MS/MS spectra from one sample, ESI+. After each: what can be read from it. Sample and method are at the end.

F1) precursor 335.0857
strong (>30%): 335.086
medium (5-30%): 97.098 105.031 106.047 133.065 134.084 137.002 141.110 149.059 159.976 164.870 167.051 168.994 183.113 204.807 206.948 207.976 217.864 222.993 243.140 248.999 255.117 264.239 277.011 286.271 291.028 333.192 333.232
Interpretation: Best ion formula, uncertain: C14H20N2NaO2S2+. Another ion of the same compound would help confirm this. Eluted at 544 s.

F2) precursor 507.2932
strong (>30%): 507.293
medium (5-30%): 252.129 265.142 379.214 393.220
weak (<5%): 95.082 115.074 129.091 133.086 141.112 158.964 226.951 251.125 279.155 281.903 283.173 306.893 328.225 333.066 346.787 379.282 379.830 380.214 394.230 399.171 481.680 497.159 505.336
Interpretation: Best ion formula, uncertain: C23H48NaO8S+. This spectrum alone may not be enough to confirm it. Eluted at 777 s.

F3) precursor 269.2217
strong (>30%): 115.085 [C5H11N2O+ loss of C10H18O]
medium (5-30%): 95.083 98.058 [C5H8NO+ loss of C10H21NO] 107.083 [C8H11+ loss of C7H18N2O2] 109.098 122.055 144.080 [C10H10N+ loss of C5H19NO2] 151.048 154.160 223.222 251.214
weak (<5%): 97.074 [C5H9N2+ loss of C10H20O2] 100.000 101.947 105.973 110.105 114.091 [C6H12NO+ loss of C9H17NO] 115.051 116.088 118.042 167.859 170.062 180.139 204.096 217.048 245.165 245.963 265.142
Interpretation: Best ion formula, uncertain: C15H29N2O2+. Eluted at 481 s.

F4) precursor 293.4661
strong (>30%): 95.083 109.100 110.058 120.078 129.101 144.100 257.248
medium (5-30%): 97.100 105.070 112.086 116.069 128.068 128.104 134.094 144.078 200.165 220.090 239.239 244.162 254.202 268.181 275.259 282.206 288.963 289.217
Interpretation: Not annotated. Eluted at 344 s.

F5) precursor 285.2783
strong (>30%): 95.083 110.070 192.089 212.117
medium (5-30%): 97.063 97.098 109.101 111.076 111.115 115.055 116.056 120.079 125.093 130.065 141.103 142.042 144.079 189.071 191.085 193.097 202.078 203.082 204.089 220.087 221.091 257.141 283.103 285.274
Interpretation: Small ions: 111.115 C8H15+. Eluted at 98 s.

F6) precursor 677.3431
strong (>30%): 144.079 173.107 185.107 677.345
medium (5-30%): 145.083 148.074 156.080 170.082 186.110 188.092 204.112 212.118 347.184 534.272
weak (<5%): 124.111 128.070 146.080 157.084 174.110 183.091 229.155 230.113 245.114 270.160 335.159 490.261 491.260 535.275
Interpretation: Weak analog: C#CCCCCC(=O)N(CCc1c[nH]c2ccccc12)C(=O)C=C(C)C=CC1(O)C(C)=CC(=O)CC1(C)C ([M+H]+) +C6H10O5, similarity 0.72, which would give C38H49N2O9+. Eluted at 427 s.

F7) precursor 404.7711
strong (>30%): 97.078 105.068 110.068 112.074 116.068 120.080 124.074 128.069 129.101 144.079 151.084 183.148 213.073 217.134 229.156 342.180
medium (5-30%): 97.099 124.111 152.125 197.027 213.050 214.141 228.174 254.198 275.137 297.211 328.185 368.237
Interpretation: Small ions: 124.111 C8H14N+, 116.068 C5H10NO2+, 97.099 C7H13+. Eluted at 400 s.

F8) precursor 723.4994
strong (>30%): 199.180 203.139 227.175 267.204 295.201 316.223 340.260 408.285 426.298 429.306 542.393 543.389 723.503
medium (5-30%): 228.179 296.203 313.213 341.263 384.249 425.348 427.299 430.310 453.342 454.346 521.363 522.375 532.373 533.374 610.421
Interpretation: Tentative formulas, best first: C40H72N2O7P+ (100% of fragment height). Eluted at 686 s.

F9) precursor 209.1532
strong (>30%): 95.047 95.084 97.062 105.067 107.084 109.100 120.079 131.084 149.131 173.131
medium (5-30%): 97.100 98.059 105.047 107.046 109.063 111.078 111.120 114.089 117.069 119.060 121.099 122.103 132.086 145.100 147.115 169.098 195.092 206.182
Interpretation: Neutral losses: 2 H2O to 173.131, C2H4O2 to 149.131. Small ions: 97.100 C7H13+. Eluted at 775 s.

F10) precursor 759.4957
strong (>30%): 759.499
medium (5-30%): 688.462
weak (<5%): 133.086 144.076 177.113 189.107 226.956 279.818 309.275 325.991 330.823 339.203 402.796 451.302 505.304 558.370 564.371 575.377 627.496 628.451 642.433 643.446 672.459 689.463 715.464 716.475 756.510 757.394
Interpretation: Likely formula C38H68N6O8 ([M+Na]+, ion C38H68N6NaO8+). Class: Peptidomimetics. Another ion of the same compound would help confirm this. Eluted at 706 s.

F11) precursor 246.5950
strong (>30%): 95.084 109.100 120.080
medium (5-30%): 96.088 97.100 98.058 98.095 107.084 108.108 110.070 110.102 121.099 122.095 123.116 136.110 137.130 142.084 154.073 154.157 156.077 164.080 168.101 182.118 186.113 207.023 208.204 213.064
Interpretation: Unassigned. Eluted at 290 s.

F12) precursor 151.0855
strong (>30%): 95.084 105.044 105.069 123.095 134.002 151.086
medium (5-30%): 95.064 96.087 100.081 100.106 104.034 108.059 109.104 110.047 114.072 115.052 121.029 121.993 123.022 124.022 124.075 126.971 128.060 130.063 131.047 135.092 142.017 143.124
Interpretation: Best ion formula, uncertain: C8H11N2O+. Much of the strong signal is not assigned to this ion. Eluted at 335 s.

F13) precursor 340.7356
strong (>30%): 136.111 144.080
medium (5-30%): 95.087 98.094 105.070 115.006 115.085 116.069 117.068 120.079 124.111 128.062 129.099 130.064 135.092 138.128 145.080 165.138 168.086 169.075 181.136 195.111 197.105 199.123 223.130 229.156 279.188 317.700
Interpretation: Small ions: 138.128 C9H16N+, 136.111 C9H14N+, 116.069 C5H10NO2+, 115.085 C5H11N2O+, 98.094 C6H12N+. Eluted at 407 s.

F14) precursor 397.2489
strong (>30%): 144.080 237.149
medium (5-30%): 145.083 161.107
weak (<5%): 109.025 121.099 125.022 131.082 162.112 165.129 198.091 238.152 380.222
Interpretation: Tentative formulas, best first: C24H33N2O3+ (94% of fragment height); C21H37N2O3S+ (94% of fragment height). Eluted at 499 s.

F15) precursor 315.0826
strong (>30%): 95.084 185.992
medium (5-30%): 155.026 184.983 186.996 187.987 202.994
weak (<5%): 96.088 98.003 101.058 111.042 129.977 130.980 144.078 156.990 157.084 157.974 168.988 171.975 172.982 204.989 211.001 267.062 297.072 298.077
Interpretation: Tentative formulas, best first: C11H16N4O5P+ (89% of fragment height). Eluted at 460 s.

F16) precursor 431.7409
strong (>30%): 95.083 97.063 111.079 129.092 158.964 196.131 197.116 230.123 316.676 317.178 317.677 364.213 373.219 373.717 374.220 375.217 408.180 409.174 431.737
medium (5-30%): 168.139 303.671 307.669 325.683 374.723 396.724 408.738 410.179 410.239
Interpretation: Small ions: 129.092 C7H13O2+. Eluted at 631 s.

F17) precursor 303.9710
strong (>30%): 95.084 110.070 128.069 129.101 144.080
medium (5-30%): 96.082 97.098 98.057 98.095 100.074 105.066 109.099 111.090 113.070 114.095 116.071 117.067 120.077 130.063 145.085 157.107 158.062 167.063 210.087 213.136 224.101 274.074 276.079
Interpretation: Small ions: 98.095 C6H12N+, 96.082 C6H10N+. Eluted at 376 s.

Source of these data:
Organism: Xenorhabdus
Acquired on: impact
Preparation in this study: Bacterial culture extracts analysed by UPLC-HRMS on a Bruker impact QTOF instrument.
Dataset: Xenorhabdus Photorhabdus GoetheUni
